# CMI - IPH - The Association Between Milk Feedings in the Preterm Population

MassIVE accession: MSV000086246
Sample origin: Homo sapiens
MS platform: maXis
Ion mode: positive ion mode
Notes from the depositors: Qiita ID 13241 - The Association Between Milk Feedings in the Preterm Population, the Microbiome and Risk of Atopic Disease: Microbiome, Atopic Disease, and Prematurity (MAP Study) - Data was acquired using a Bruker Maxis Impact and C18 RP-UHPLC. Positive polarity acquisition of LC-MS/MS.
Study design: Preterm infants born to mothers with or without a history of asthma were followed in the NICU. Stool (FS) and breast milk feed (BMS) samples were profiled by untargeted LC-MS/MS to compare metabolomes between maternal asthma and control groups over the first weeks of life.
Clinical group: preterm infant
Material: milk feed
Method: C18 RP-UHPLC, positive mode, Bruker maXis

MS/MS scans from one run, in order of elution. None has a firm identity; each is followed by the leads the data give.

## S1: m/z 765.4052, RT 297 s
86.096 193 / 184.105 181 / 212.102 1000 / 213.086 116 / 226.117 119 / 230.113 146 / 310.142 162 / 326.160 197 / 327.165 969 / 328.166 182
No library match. No confident formula. By mass alone: 86.096 C5H12N+.

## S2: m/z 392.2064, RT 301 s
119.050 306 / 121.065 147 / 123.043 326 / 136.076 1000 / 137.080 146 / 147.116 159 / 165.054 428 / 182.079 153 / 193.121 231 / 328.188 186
Ion C21H30NO6+, likely [M+H]+ of C21H29NO6; structure open. Class: Carboxylic acids and derivatives. (p = 0.79).
Assigned peaks: 119.050 = C8H7O+; 121.065 = C8H9O+; 123.043 = C7H7O2+; 136.076 = C8H10NO+; 147.116 = C11H15+; 165.054 = C9H9O3+; 193.121 = C12H17O2+; 328.188 = C20H26NO3+ (loss of CH2O2 + H2O)

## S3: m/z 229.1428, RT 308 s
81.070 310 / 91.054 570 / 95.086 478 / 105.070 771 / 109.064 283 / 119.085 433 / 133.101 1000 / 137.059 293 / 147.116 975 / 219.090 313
Ion C12H21O4+, likely [M+H]+ of C12H20O4; structure open. (p = 0.88).
Assigned peaks: 81.070 = C6H9+; 91.054 = C7H7+; 95.086 = C7H11+; 105.070 = C8H9+; 109.064 = C7H9O+; 119.085 = C9H11+; 133.101 = C10H13+ (loss of C2H8O4); 147.116 = C11H15+ (loss of CH6O4)

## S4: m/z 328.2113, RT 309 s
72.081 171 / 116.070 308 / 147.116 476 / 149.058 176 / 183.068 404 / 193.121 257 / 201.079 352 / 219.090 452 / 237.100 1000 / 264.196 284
Composition C17H30NO5+; not identified further. A better scan would help confirm this. (p = 0.97).
Assigned peaks: 72.081 = C4H10N+; 116.070 = C5H10NO2+; 147.116 = C11H15+; 149.058 = C9H9O2+; 193.121 = C12H17O2+; 264.196 = C16H26NO2+ (loss of CH2O2 + H2O)

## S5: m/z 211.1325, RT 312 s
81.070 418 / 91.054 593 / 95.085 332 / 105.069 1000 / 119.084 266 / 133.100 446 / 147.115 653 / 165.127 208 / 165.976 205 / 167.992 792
Tentative composition C12H19O3+. (p = 0.71).
Structure candidates for C12H18O3 [M+H]+, most likely first: Jasmonic acid, CCC=CCC1C(=O)CCC1CC(=O)O, p=0.31; something else, p=0.69
Assigned peaks: 81.070 = C6H9+; 91.054 = C7H7+; 95.085 = C7H11+; 105.069 = C8H9+; 119.084 = C9H11+ (loss of C3H8O3); 147.115 = C11H15+ (loss of CH2O2 + H2O); 165.127 = C11H17O+ (loss of CH2O2)

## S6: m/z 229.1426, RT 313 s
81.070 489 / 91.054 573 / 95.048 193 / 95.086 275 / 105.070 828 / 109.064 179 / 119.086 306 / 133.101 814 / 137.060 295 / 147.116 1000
Ion C12H21O4+, likely [M+H]+ of C12H20O4; structure open. (p = 0.90).
Assigned peaks: 81.070 = C6H9+; 91.054 = C7H7+; 95.086 = C7H11+; 105.070 = C8H9+; 109.064 = C7H9O+; 119.086 = C9H11+; 133.101 = C10H13+ (loss of C2H8O4); 147.116 = C11H15+ (loss of CH6O4)

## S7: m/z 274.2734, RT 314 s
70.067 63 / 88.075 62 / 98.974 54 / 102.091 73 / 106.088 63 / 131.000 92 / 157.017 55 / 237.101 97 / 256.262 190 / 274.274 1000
Tentatively Lauryldiethanolamine, CCCCCCCCCCCCN(CCO)CCO or a related isomer (C16H35NO2, [M+H]+).

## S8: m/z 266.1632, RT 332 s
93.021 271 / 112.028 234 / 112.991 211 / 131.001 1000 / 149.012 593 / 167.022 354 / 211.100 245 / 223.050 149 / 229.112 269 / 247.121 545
Reads as calcium adduct ion (CaC10H28NO4+). (p = 0.52)

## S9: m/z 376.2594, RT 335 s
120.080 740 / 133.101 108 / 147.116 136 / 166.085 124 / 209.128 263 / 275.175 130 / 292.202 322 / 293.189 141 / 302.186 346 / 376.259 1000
[M+H]+ of C21H33N3O3; best candidate, uncertain: CC(C)(C)C(=O)Nc1cc(NC(=O)C(C)(C)C)cc(NC(=O)C(C)(C)C)c1. (p = 0.56).
Structure candidates for C21H33N3O3 [M+H]+, most likely first: CC(C)(C)C(=O)Nc1cc(NC(=O)C(C)(C)C)cc(NC(=O)C(C)(C)C)c1, p=0.56; CC(=O)C(C)(C)Nc1cc(NC(C)(C)C(C)=O)cc(NC(C)(C)C(C)=O)c1, p=0.03; something else, p=0.41
Assigned peaks: 120.080 = C8H10N+; 133.101 = C10H13+; 147.116 = C11H15+; 166.085 = C9H12NO2+; 209.128 = C11H17N2O2+; 275.175 = C16H23N2O2+; 292.202 = C16H26N3O2+ (loss of C5H8O); 302.186 = C17H24N3O2+ (loss of C4H10O); 376.259 = C21H34N3O3+ precursor

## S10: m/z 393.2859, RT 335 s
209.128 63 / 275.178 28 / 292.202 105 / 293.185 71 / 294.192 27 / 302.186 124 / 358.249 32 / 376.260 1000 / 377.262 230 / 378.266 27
[M+NH4]+ of C21H33N3O3; best candidate, uncertain: CC(C)(C)C(=O)Nc1cc(NC(=O)C(C)(C)C)cc(NC(=O)C(C)(C)C)c1. Class: Benzene and substituted derivatives. (p = 0.67).
Structure candidates for C21H33N3O3 [M+NH4]+, most likely first: CC(C)(C)C(=O)Nc1cc(NC(=O)C(C)(C)C)cc(NC(=O)C(C)(C)C)c1, p=0.67; N-[3,5-bis(2-methylbutanoylamino)phenyl]-2-methylbutanamide, CCC(C)C(=O)Nc1cc(NC(=O)C(C)CC)cc(NC(=O)C(C)CC)c1, p=0.05; something else, p=0.28
Assigned peaks: 209.128 = C11H17N2O2+; 292.202 = C16H26N3O2+; 293.185 = C16H25N2O3+; 302.186 = C19H26O3+•; 376.260 = C21H34N3O3+ (loss of NH3)

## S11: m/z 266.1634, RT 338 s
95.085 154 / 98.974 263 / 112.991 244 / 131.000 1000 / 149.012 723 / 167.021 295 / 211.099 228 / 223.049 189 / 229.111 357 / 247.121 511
Reads as calcium adduct ion (CaC10H28NO4+). (p = 0.52)

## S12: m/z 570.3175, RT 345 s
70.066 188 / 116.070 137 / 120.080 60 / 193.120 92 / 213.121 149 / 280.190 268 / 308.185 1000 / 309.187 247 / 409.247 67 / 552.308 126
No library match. No confident formula. Neutral losses: H2O to 552.308. By mass alone: 120.080 C8H10N+, 116.070 C5H10NO2+, 70.066 C4H8N+.

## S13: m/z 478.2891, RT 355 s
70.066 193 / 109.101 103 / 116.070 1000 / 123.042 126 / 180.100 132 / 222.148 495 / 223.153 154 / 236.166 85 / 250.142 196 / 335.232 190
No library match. No confident formula. By mass alone: 116.070 C5H10NO2+, 109.101 C8H13+, 70.066 C4H8N+.

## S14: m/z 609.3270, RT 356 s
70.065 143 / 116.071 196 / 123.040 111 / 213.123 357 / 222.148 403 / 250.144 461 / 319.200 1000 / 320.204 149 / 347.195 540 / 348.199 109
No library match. No confident formula. By mass alone: 116.071 C5H10NO2+, 70.065 C4H8N+.

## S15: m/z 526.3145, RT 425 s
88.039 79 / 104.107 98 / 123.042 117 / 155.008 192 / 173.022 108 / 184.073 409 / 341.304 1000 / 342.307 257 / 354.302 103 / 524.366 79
A weak lead: LPS 18:0, C24H48NO9P, [M+H]+. (p = 0.56).
Assigned peaks: 88.039 = C3H6NO2+; 104.107 = C5H14NO+; 184.073 = C5H15NO4P+; 341.304 = C21H41O3+

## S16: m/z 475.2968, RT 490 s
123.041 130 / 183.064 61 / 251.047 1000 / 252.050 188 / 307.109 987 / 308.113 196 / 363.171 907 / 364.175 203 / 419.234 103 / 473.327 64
Ion C28H44O4P+, likely [M+H]+ of C28H43O4P; structure open. Class: Organic phosphoric acids and derivatives. (p = 0.89).
Structure candidates for C28H43O4P [M+H]+, most likely first: bis(2,4-ditert-butylphenyl) hydrogen phosphate, CC(C)(C)c1ccc(OP(=O)(O)Oc2ccc(C(C)(C)C)cc2C(C)(C)C)c(C(C)(C)C)c1, p=0.30; bis(2,6-ditert-butylphenyl) hydrogen phosphate, CC(C)(C)c1cccc(C(C)(C)C)c1OP(=O)(O)Oc1c(C(C)(C)C)cccc1C(C)(C)C, p=0.07; CC(C)(C)CC(C)(C)c1ccc(OP(=O)(O)Oc2ccc(C(C)(C)CC(C)(C)C)cc2)cc1, p=0.04; bis(3,5-ditert-butylphenyl) hydrogen phosphate, CC(C)(C)c1cc(OP(=O)(O)Oc2cc(C(C)(C)C)cc(C(C)(C)C)c2)cc(C(C)(C)C)c1, p=0.03; something else, p=0.56
Assigned peaks: 307.109 = C16H20O4P+; 363.171 = C20H28O4P+; 419.234 = C24H36O4P+ (loss of C4H8)

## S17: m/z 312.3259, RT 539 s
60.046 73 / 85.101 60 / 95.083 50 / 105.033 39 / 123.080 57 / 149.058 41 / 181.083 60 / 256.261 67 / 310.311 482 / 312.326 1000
Tentative composition C20H42NO+.

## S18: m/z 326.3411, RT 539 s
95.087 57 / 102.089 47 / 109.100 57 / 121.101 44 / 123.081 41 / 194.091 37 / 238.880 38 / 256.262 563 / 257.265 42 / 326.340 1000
Likely amylamine-C16:0, CCCCCCCCCCCCCCCC(=O)NCCCCC or a close isomer (C21H43NO, [M+H]+). Class: Fatty Acyls. (p = 0.86).
Structure candidates for C21H43NO [M+H]+, most likely first: amylamine-C16:0, CCCCCCCCCCCCCCCC(=O)NCCCCC, p=0.16; CCCCCCCCCCCCCCCC(=O)NCC(C)CC (in silico), p=0.07; something else, p=0.77
Assigned peaks: 109.100 = C8H13+; 121.101 = C9H13+; 256.262 = C16H34NO+ (loss of C5H10); 326.340 = C21H44NO+ precursor

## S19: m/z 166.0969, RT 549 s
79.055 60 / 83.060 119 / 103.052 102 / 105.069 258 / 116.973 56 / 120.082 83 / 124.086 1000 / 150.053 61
Tentative composition C8H12N3O+. (p = 0.63).
Assigned peaks: 83.060 = C4H7N2+ (loss of C4H5NO); 124.086 = C6H10N3+ (loss of C2H2O)

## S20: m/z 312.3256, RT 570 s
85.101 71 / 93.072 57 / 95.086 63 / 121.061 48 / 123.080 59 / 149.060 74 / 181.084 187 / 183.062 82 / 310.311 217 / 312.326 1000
Ion C20H42NO+, likely [M+H]+ of C20H41NO; structure open.

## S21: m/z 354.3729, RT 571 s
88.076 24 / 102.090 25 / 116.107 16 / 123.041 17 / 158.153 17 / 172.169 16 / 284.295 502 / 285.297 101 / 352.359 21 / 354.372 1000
Ion C23H48NO+, likely [M+H]+ of C23H47NO; structure open. Class: Fatty Acyls. (p = 0.98).
Structure candidates for C23H47NO [M+H]+, most likely first: amylamine-C18:0, CCCCCCCCCCCCCCCCCC(=O)NCCCCC, p=0.30; N-(3-methylbutyl)octadecanamide, CCCCCCCCCCCCCCCCCC(=O)NCCC(C)C, p=0.14; CCCCCNC(=O)CCCCCCCCCCCCCCC(C)C (in silico), p=0.05; CCCCCCCCCCCCCCCCCC(=O)NCC(C)CC (in silico), p=0.04; something else, p=0.47
Assigned peaks: 88.076 = C4H10NO+; 102.090 = C5H12NO+; 284.295 = C18H38NO+ (loss of C5H10); 354.372 = C23H48NO+ precursor

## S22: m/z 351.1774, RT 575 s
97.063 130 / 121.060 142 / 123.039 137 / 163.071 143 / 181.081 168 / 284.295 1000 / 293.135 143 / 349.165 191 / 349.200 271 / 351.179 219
Tentative composition C17H28NaO6+. A better scan would help confirm this. Much of the strong signal is not assigned to this ion.

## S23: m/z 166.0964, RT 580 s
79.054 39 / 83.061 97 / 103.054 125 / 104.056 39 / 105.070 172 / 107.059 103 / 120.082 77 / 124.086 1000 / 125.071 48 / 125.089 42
Tentative composition C8H12N3O+. (p = 0.63).
Assigned peaks: 107.059 = C6H7N2+ (loss of C2H5NO); 124.086 = C6H10N3+ (loss of C2H2O); 125.071 = C6H9N2O+ (loss of C2H3N)

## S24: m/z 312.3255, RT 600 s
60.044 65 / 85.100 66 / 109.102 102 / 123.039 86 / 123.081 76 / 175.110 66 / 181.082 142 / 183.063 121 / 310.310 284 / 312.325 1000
Ion C20H42NO+, likely [M+H]+ of C20H41NO; structure open.

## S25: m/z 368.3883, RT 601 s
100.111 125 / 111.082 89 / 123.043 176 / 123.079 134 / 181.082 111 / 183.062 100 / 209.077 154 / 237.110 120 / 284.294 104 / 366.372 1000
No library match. Ranked ion formulas (unconfirmed): C24H50NO+ (38% of fragment height). By mass alone: 100.111 C6H14N+.

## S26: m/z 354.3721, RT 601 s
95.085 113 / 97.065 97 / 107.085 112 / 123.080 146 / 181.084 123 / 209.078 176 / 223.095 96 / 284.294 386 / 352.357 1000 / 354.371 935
Tentative composition C23H48NO+.

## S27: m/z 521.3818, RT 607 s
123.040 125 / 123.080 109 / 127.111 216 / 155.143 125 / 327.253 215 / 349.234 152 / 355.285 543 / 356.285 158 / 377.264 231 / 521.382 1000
Ion C29H54NaO6+, likely [M+Na]+ of C29H54O6; structure open. Class: Glycerolipids. A better scan would help confirm this. (p = 0.81).
Assigned peaks: 123.040 = C5H8NaO2+; 123.080 = C8H11O+; 127.111 = C8H15O+; 155.143 = C10H19O+; 327.253 = C19H35O4+; 349.234 = C19H34NaO4+; 355.285 = C21H39O4+; 377.264 = C21H38NaO4+; 521.382 = C29H54NaO6+ precursor

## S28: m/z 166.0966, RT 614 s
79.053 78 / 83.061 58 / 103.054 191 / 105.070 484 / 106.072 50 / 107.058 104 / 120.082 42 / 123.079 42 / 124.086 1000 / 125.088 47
Tentative composition C8H12N3O+. (p = 0.63).
Assigned peaks: 79.053 = C6H7+ (loss of C2H5N3O); 83.061 = C4H7N2+ (loss of C4H5NO); 124.086 = C6H10N3+ (loss of C2H2O)

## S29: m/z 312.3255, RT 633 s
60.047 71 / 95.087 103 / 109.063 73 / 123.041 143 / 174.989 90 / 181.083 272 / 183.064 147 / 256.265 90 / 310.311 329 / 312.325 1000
Tentative composition C20H42NO+. A better scan would help confirm this.

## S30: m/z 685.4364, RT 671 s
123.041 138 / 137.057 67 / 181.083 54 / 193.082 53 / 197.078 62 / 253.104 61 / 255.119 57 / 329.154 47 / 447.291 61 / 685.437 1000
Tentative composition C42H63NaO4P+. This ion alone may not settle the call.

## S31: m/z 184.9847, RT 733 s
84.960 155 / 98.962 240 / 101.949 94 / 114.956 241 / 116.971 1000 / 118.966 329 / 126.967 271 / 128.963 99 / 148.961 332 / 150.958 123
Likely inorganic or metal-containing ion. (p = 0.80)
